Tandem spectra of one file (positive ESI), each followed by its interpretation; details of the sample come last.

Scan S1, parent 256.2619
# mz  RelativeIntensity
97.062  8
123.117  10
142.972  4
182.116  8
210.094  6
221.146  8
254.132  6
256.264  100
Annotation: Tentative composition C16H34NO+. This scan alone may not settle the call. It comes off at 760 s.

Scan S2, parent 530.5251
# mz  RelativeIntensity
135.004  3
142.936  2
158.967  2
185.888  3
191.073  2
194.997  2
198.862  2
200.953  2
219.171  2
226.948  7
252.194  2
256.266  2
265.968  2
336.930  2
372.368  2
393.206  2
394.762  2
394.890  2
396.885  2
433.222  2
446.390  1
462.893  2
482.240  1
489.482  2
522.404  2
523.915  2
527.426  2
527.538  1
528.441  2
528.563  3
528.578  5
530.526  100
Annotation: Tentative composition C34H69NNaO+. This ion alone may not settle the call. It comes off at 826 s.

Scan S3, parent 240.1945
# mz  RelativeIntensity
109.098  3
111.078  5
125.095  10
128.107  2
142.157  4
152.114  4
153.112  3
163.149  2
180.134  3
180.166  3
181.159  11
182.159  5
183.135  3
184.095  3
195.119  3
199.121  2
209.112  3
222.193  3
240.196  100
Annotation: Tentative composition C14H26NO2+. This scan alone may not settle the call. It comes off at 864 s.

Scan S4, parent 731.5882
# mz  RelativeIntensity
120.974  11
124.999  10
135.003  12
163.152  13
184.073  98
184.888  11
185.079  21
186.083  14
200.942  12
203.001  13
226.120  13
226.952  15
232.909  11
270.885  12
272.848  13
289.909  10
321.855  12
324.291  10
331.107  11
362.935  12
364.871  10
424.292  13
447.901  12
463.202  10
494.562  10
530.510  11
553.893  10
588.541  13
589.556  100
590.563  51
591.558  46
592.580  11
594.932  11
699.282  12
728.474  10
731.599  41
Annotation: Tentative composition C41H81NO7P+. The selected precursor is its M+1 isotope peak. (p = 0.56). It comes off at 761 s.

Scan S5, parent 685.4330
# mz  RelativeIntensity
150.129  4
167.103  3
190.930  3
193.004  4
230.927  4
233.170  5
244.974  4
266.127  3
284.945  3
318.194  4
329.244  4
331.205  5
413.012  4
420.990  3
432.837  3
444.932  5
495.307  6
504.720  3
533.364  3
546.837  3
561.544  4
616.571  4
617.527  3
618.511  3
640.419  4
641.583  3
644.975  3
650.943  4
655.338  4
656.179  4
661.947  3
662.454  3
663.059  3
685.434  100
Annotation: Tentative composition C42H63NaO4P+. This ion alone may not settle the call. It comes off at 784 s.

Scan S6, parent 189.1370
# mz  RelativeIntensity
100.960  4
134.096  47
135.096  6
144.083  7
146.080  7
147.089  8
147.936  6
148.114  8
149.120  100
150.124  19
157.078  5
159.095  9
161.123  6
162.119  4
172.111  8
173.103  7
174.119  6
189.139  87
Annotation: Ion formula C12H17N2+; adduct and structure open. This scan alone may not settle the call. (p = 0.92). It comes off at 854 s.
Annotated peaks: 134.096: C9H12N+ (C3H5N lost); 172.111: C12H14N+ (NH3 lost); 189.139: precursor

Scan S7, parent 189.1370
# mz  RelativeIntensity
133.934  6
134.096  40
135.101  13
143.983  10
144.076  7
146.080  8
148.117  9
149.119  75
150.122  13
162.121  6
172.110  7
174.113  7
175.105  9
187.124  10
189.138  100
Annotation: Ion C12H17N2+, likely [M+H]+ of C12H16N2; structure open. This scan alone may not settle the call. (p = 0.82). It comes off at 791 s.
Ranked candidates for C12H16N2 [M+H]+: 2-(N,2,4,6-tetramethylanilino)acetonitrile, Cc1cc(C)c(N(C)CC#N)c(C)c1: 0.27; not listed: 0.73
Annotated peaks: 134.096: C9H12N+ (C3H5N lost); 172.110: C12H14N+ (NH3 lost); 189.138: precursor

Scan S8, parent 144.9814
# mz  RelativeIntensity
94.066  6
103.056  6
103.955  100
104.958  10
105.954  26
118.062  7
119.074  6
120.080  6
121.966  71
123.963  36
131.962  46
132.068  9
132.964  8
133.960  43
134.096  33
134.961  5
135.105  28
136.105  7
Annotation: Likely inorganic or metal-containing ion. (p = 0.80). It comes off at 868 s.

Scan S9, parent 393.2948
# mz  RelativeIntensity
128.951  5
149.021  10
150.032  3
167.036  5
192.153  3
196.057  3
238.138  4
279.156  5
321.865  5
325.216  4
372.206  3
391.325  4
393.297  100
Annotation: Tentative composition C22H42NaO4+. This scan alone may not settle the call. It comes off at 794 s.

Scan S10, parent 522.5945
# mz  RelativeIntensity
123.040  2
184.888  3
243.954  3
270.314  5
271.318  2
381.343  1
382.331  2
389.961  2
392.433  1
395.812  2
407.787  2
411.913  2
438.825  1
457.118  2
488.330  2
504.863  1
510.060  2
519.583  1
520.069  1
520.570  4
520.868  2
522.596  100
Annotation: Tentative composition C36H76N+. This scan alone may not settle the call. It comes off at 762 s.

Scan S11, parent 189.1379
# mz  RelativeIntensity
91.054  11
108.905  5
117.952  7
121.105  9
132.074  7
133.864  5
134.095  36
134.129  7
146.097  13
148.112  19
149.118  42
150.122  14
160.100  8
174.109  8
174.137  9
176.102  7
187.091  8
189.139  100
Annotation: Ion formula C12H17N2+; adduct and structure open. This scan alone may not settle the call. (p = 0.97). It comes off at 823 s.
Annotated peaks: 91.054: C7H7+ (C5H10N2 lost); 134.095: C9H12N+ (C3H5N lost); 146.097: C10H12N+ (C2H5N lost); 148.112: C10H14N+ (C2H3N lost); 189.139: precursor

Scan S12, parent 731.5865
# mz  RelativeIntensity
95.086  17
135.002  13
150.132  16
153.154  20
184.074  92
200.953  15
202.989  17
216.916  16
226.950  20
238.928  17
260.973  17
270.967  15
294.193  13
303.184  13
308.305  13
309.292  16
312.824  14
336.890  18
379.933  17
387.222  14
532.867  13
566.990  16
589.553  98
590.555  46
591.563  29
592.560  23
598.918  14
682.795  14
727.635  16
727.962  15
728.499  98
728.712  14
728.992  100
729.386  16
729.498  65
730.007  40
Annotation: Tentative composition C41H81NO7P+. The selected precursor is its M+1 isotope peak. It comes off at 780 s.

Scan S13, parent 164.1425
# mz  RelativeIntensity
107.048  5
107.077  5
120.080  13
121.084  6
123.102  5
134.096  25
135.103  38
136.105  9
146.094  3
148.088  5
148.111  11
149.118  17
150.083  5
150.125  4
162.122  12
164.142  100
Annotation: Ion C11H18N+, likely [M+H]+ of C11H17N; structure open. This scan alone may not settle the call. (p = 0.91). It comes off at 779 s.
Annotated peaks: 120.080: C8H10N+ (C3H8 lost); 134.096: C9H12N+ (C2H6 lost); 148.111: C10H14N+ (CH4 lost); 164.142: precursor

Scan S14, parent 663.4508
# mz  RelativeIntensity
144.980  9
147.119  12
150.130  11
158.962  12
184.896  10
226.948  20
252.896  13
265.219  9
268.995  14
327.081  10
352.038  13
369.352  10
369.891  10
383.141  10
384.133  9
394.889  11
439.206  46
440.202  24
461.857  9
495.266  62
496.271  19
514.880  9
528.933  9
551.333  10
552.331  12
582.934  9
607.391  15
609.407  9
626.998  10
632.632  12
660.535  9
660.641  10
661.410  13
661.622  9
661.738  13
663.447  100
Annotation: Tentative composition C42H64O4P+. It comes off at 787 s.

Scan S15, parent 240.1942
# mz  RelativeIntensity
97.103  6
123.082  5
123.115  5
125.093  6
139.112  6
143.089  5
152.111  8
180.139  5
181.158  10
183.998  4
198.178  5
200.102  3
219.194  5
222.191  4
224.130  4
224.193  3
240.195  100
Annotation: Tentative composition C14H26NO2+. This scan alone may not settle the call. It comes off at 796 s.

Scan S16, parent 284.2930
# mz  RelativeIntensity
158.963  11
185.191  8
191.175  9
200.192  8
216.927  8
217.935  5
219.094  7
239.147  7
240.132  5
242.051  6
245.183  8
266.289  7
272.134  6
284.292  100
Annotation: Tentative composition C18H38NO+. This scan alone may not settle the call. It comes off at 798 s.

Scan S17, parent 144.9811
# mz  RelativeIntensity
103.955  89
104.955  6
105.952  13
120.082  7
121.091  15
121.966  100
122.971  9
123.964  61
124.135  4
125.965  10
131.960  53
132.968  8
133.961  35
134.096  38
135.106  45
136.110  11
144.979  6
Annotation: Likely inorganic or metal-containing ion. (p = 0.80). It comes off at 864 s.

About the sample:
Organism: Streptococcus mitis
Acquired on: maXis
Material: biofilm extract
Dataset: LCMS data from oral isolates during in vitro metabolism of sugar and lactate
